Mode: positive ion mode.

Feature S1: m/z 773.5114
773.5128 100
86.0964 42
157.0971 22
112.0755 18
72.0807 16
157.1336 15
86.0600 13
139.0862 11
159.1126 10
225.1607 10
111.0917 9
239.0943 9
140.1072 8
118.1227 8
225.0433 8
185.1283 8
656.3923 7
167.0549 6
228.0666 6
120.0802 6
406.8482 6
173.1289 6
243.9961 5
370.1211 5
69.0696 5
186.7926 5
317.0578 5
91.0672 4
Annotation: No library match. Formula: undetermined. Low-mass fragments fit 159.1126 C7H15N2O2+, 157.1336 C8H17N2O+, 157.0971 C7H13N2O2+, 140.1072 C8H14NO+, 139.0862 C7H11N2O+, 120.0802 C8H10N+, 118.1227 C6H16NO+, 112.0755 C6H10NO+, 111.0917 C6H11N2+, 86.0964 C5H12N+, 86.0600 C4H8NO+, 72.0807 C4H10N+, 69.0696 C5H9+. Often a marker: 86.0964 (leucine or isoleucine immonium); isomers are possible. Elutes at 5.0 min.

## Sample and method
Organism: Mus musculus
MS platform: Q Exactive
Extract: 70% methanol
Material: feces
Genotype: heterozygous Baat knockout
Data set: BAAT knockout mouse metabolome
